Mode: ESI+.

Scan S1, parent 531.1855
[367.1172]=999 = C21H19O6+|[313.0708]=563 = C17H13O6+|[369.1324]=482 = C21H21O6+|[385.1272]=417 = C21H21O7+|[215.1535]=202|[85.0283]=187 = C4H5O2+|[71.0491]=180 = C4H7O+|[333.9905]=44|[363.3751]=39|[83.9827]=37|[402.7592]=37
Which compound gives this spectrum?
[M+H]+ of C27H30O11; a weak lead is C=C(C)C(O)Cc1c(O)cc(O)c2c(=O)c(OC3OC(C)C(O)C(O)C3O)c(-c3ccc(OC)cc3)oc12 or something close to it. (p = 0.51). tR 288 s.

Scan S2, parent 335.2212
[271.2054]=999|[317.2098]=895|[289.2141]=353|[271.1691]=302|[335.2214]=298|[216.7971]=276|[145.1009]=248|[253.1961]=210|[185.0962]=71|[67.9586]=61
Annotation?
Ion formula C20H31O4+; adduct and structure open. tR 289 s.

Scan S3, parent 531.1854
[367.1184]=999 = C21H19O6+|[313.0709]=775 = C17H13O6+|[369.1326]=688 = C21H21O6+|[385.1275]=435 = C21H21O7+|[215.1521]=326|[71.0493]=233 = C4H7O+|[85.0284]=80 = C4H5O2+|[113.8481]=58|[441.6852]=57|[81.9271]=55|[131.9398]=54
What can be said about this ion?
[M+H]+ of C27H30O11; a weak lead is C=C(C)C(O)Cc1c(O)cc(O)c2c(=O)c(OC3OC(C)C(O)C(O)C3O)c(-c3ccc(OC)cc3)oc12 or something close to it. Likely class: Flavonoids. (p = 0.51). tR 289 s.

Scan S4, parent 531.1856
[369.1330]=999 = C21H21O6+|[313.0704]=980 = C17H13O6+|[367.1175]=854 = C21H19O6+|[215.1578]=445|[385.1280]=347 = C21H21O7+|[85.0285]=261 = C4H5O2+|[71.0491]=132 = C4H7O+|[304.2687]=72|[509.0687]=69|[128.0505]=55|[65.0894]=50
Annotation?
[M+H]+ of C27H30O11; a weak lead is C=C(C)C(O)Cc1c(O)cc(O)c2c(=O)c(OC3OC(C)C(O)C(O)C3O)c(-c3ccc(OC)cc3)oc12 or something close to it. (p = 0.51). tR 291 s.

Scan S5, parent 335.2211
[271.2050]=999 = C19H27O+ (CH2O2 + H2O lost)|[145.1007]=524 = C11H13+|[253.1940]=501 = C19H25+ (CH6O4 lost)|[317.2121]=340|[107.0853]=340 = C8H11+|[289.2153]=335 = C19H29O2+ (CH2O2 lost)|[121.1010]=283 = C9H13+|[109.1010]=243 = C8H13+|[259.2062]=220 = C18H27O+ (C2H4O3 lost)|[93.0697]=147 = C7H9+|[133.1007]=146 = C10H13+|[95.0853]=144 = C7H11+|[163.1116]=144 = C11H15O+|[189.1271]=143 = C13H17O+|[119.0853]=131 = C9H11+|[159.1172]=124 = C12H15+|[220.1145]=124|[335.2225]=121 = precursor
Best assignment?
Likely formula C20H30O4 ([M+H]+, ion C20H31O4+). (p = 0.87). tR 333 s.

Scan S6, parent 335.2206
[335.2206]=999 = precursor|[289.2152]=319 = C19H29O2+ (CH2O2 lost)|[317.2112]=231 = C20H29O3+ (H2O lost)|[271.2052]=226 = C19H27O+ (CH2O2 + H2O lost)|[216.7827]=131|[305.2100]=71 = C19H29O3+ (CH2O lost)|[259.2057]=53 = C18H27O+ (C2H4O3 lost)|[299.2004]=49 = C20H27O2+ (2 H2O lost)|[304.2498]=39|[253.1929]=37|[159.1180]=34|[71.9585]=33|[176.1036]=31|[124.0635]=27
Which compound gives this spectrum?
Likely formula C20H30O4 ([M+H]+, ion C20H31O4+). (p = 0.89). tR 337 s.
Ranked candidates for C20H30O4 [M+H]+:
  C=CC1(C)CC(O)C2(CCC3C(C)(C(=O)O)CCCC3(C)C2=O)C1 (0.21)
  CC12CCOC1C1C(=O)CC3C(C)(C(=O)O)CCCC3(C)C1CC2 (0.09)
  CC1(C2CO2)CC2CCC3C(C)(C(=O)O)CCCC3(C)C23OC3C1 (0.07)
  other (0.63)

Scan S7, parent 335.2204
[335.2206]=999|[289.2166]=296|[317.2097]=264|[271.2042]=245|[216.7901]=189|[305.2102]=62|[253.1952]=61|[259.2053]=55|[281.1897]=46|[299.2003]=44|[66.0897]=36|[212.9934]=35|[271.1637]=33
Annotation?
Likely formula C20H30O4 ([M+H]+, ion C20H31O4+). tR 339 s.

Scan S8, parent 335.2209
[335.2206]=999 = precursor|[289.2160]=396 = C19H29O2+ (CH2O2 lost)|[271.2049]=314 = C19H27O+ (CH2O2 + H2O lost)|[317.2119]=263 = C20H29O3+ (H2O lost)|[216.7930]=246|[305.2104]=101 = C19H29O3+ (CH2O lost)|[205.1575]=78|[259.2055]=74 = C18H27O+ (C2H4O3 lost)|[299.1974]=69|[159.1166]=57 = C12H15+|[281.1834]=45|[93.1070]=44|[63.9362]=40
Which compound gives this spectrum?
Likely formula C20H30O4 ([M+H]+, ion C20H31O4+). (p = 0.87). tR 339 s.
Ranked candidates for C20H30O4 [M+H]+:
  C=CC1(C)CC(O)C2(CCC3C(C)(C(=O)O)CCCC3(C)C2=O)C1 (0.21)
  CC12CCOC1C1C(=O)CC3C(C)(C(=O)O)CCCC3(C)C1CC2 (0.09)
  CC1(C2CO2)CC2CCC3C(C)(C(=O)O)CCCC3(C)C23OC3C1 (0.07)
  other (0.63)

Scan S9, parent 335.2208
[335.2200]=999 = precursor|[289.2159]=353 = C19H29O2+ (CH2O2 lost)|[317.2094]=323|[271.2060]=286 = C19H27O+ (CH2O2 + H2O lost)|[216.7829]=191|[305.2089]=78|[299.2000]=73 = C20H27O2+ (2 H2O lost)|[86.0473]=41|[77.9252]=38
Which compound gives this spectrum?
Likely formula C20H30O4 ([M+H]+, ion C20H31O4+). (p = 0.85). tR 341 s.
Ranked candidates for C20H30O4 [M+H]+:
  C=CC1(C)CC(O)C2(CCC3C(C)(C(=O)O)CCCC3(C)C2=O)C1 (0.21)
  CC12CCOC1C1C(=O)CC3C(C)(C(=O)O)CCCC3(C)C1CC2 (0.09)
  CC1(C2CO2)CC2CCC3C(C)(C(=O)O)CCCC3(C)C23OC3C1 (0.07)
  other (0.63)

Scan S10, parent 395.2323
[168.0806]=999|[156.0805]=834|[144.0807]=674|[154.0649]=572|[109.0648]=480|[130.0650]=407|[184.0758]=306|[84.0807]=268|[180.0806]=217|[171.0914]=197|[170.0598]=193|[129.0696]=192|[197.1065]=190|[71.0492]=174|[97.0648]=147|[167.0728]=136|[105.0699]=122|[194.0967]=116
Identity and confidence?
Ranked ion formulas (unconfirmed): C24H31N2O3+ 0.83. Top candidate: [M+H]+ of C24H30N2O3. Under C24H31N2O3+: fragments: 197.1065 C13H13N2+, 194.0967 C14H12N+, 184.0758 C12H10NO+, 180.0806 C13H10N+, 171.0914 C11H11N2+, 170.0598 C11H8NO+, 168.0806 C12H10N+, 156.0805 C11H10N+, 154.0649 C11H8N+, 144.0807 C10H10N+, 130.0650 C9H8N+, 129.0696 C10H9+, 109.0648 C7H9O+, 105.0699 C8H9+, 97.0648 C6H9O+, 84.0807 C5H10N+, 71.0492 C4H7O+. tR 360 s.

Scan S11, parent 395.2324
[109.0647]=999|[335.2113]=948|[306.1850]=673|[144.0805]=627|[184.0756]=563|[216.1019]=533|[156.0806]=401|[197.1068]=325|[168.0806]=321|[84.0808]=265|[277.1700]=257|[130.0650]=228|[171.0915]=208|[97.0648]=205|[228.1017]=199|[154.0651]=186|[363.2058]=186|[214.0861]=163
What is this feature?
Precursor loses CH4O to 363.2058, C2H4O2 to 335.2113. Ranked ion formulas (unconfirmed): C24H31N2O3+ 0.86. Top candidate: [M+H]+ of C24H30N2O3. Under C24H31N2O3+: fragment formulas: 363.2058 C23H27N2O2+, 335.2113 C22H27N2O+, 306.1850 C21H24NO+, 277.1700 C19H21N2+, 228.1017 C14H14NO2+, 216.1019 C13H14NO2+, 214.0861 C13H12NO2+, 197.1068 C13H13N2+, 184.0756 C12H10NO+, 171.0915 C11H11N2+, 168.0806 C12H10N+, 156.0806 C11H10N+, 154.0651 C11H8N+, 144.0805 C10H10N+, 130.0650 C9H8N+, 109.0647 C7H9O+, 97.0648 C6H9O+, 84.0808 C5H10N+. tR 361 s.

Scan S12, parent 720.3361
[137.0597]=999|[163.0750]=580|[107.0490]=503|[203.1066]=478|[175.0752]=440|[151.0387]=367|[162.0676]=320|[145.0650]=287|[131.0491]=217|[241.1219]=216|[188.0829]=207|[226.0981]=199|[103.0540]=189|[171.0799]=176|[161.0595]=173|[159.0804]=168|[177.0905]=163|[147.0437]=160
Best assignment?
Low-mass fragments fit 171.0799 C12H11O+, 137.0597 C8H9O2+, 107.0490 C7H7O+, 103.0540 C8H7+. Ranked ion formulas (unconfirmed): C40H50NO11+ 0.28. tR 362 s.

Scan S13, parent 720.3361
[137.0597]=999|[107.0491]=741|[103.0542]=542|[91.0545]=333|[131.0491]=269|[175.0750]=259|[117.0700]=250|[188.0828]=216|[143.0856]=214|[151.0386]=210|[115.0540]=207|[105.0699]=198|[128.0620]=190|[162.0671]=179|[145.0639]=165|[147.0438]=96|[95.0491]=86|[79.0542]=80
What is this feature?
Low-mass fragments fit 151.0386 C8H7O3+, 143.0856 C11H11+, 137.0597 C8H9O2+, 117.0700 C9H9+, 115.0540 C9H7+, 107.0491 C7H7O+, 105.0699 C8H9+, 103.0542 C8H7+, 95.0491 C6H7O+, 91.0545 C7H7+, 79.0542 C6H7+. Often a marker: 91.0545 (benzyl or tropylium); isomers are possible. Ranked ion formulas (unconfirmed): C40H50NO11+ 0.30. tR 362 s.

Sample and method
Preparation in this study: LC-accurate mass MS/MS in positive ESI mode with a PFP column; mixtures of compound standards.
Run type: standard
Material: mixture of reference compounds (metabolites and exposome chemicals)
Method: positive ESI, PFP column
Project: 2022 CASMI Contest - Raw Data
Tags: CASMI Metabolomics
